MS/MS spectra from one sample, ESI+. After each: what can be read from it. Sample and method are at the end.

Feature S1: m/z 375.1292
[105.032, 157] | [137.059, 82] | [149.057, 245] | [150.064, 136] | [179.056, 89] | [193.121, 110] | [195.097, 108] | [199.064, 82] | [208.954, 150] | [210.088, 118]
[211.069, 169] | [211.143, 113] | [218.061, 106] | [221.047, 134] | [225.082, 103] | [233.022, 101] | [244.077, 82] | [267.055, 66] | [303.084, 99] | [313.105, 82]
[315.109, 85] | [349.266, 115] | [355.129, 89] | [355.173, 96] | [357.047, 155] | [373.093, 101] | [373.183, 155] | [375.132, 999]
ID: Ranked ion formulas (unconfirmed): C17H19N4O6+ (score 0.10, explains 66%). Losses from the precursor: C2H4O2 to 315.109. Retention 1.8 min.

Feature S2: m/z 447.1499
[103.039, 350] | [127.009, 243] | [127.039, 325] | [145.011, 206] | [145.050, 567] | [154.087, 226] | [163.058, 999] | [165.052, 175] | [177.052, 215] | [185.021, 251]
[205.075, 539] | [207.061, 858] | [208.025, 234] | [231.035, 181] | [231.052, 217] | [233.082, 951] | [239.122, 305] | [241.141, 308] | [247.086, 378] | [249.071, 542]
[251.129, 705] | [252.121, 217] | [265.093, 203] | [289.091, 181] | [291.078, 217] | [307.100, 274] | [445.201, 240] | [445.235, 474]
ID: Ranked ion formulas (unconfirmed): C20H23N4O8+ (score 0.08, explains 91%). Small ions: 103.039 C4H7O3+. Retention 2.2 min.

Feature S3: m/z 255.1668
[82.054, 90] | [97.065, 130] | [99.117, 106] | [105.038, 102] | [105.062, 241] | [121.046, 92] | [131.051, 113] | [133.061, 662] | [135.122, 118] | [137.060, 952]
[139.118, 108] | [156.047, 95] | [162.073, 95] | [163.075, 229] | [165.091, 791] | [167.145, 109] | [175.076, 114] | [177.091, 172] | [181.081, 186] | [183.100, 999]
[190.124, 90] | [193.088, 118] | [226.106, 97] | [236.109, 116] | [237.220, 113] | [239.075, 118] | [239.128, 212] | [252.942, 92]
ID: Ranked ion formulas (unconfirmed): C13H23N2O3+ (score 0.12, explains 58%). Small ions: 99.117 C7H15+. Retention 2.3 min.

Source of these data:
Organism: Homo sapiens
Acquired on: maXis
This injection: treatment: decomposition of donor body outdoors; clinical group: deceased; material: skin swab; method: reverse phase C18, positive ESI, maXis II; extract: 80% methanol
Study: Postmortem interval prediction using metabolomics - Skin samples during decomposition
